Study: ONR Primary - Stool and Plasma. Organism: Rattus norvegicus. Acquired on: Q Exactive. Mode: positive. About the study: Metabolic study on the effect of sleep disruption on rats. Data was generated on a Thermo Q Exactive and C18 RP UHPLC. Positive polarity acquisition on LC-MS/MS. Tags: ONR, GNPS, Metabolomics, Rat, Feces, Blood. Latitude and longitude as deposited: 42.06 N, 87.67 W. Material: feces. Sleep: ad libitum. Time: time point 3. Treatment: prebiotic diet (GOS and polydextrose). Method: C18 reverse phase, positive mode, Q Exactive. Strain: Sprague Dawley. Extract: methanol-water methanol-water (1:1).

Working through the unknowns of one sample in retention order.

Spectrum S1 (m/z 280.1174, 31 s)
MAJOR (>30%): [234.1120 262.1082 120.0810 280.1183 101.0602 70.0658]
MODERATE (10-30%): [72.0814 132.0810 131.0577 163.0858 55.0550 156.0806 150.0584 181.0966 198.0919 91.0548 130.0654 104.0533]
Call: Ion formula C14H18NO5+; adduct and structure open. Class: Carboxylic acids and derivatives.
Peaks: 55.0550 C4H7+ | 70.0658 C4H8N+ | 72.0814 C4H10N+ | 91.0548 C7H7+ | 101.0602 C5H9O2+ | 120.0810 C8H10N+ | 130.0654 C9H8N+ | 132.0810 C9H10N+ | 156.0806 C11H10N+ | 198.0919 C13H12NO+ (loss of CH6O4) | 262.1082 C14H16NO4+ (loss of H2O) | 280.1183 C14H18NO5+ (precursor)
Candidates for C14H19NO6 [M+H-H2O]+, with the chance of each: 0.27 O=C(O)C(Cc1ccccc1)NCC(=O)C(O)C(O)CO | 0.11 O=C(O)C(Cc1ccccc1)NCC1(O)OCC(O)C1O | 0.62 not listed

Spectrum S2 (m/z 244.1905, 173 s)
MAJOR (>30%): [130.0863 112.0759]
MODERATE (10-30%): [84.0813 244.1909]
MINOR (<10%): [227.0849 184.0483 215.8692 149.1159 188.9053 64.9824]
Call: Ion C13H26NO3+, likely [M+H]+ of C13H25NO3; structure open.
Peaks: 84.0813 C5H10N+ | 112.0759 C6H10NO+ | 130.0863 C6H12NO2+ | 244.1909 C13H26NO3+ (precursor)

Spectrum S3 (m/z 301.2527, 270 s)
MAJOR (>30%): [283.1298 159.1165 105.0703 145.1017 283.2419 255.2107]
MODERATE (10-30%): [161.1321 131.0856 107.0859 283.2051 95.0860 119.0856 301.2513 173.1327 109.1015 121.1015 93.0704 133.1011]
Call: Ion formula C21H33O+; adduct and structure open. Class: Steroids and steroid derivatives.
Peaks: 93.0704 C7H9+ | 95.0860 C7H11+ | 105.0703 C8H9+ | 107.0859 C8H11+ | 109.1015 C8H13+ | 119.0856 C9H11+ | 121.1015 C9H13+ | 131.0856 C10H11+ | 133.1011 C10H13+ | 145.1017 C11H13+ | 159.1165 C12H15+ | 161.1321 C12H17+ | 173.1327 C13H17+ | 255.2107 C19H27+ (loss of C2H6O) | 283.2419 C21H31+ (loss of H2O) | 301.2513 C21H33O+ (precursor)

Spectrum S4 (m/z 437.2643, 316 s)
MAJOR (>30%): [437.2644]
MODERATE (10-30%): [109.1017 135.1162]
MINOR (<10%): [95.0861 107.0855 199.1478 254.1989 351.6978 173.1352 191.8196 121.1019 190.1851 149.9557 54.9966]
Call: Best ion formula, uncertain: C23H37N2O6+.
Peaks: 95.0861 C7H11+ | 107.0855 C8H11+ | 109.1017 C8H13+ | 121.1019 C9H13+ | 135.1162 C10H15+ | 199.1478 C15H19+ | 437.2644 C23H37N2O6+ (precursor)

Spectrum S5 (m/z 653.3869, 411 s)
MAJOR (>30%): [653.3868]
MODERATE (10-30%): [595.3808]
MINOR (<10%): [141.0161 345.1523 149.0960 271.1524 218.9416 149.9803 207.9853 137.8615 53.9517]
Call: Ion C33H58NaO11+, likely [M+Na]+ of C33H58O11; structure open. This ion alone may not settle the call.
Peaks: 141.0161 C4H6NaO4+ | 149.0960 C10H13O+ | 207.9853 C5H4O9+• | 271.1524 C12H24NaO5+ | 345.1523 C14H26NaO8+ | 653.3868 C33H58NaO11+ (precursor)
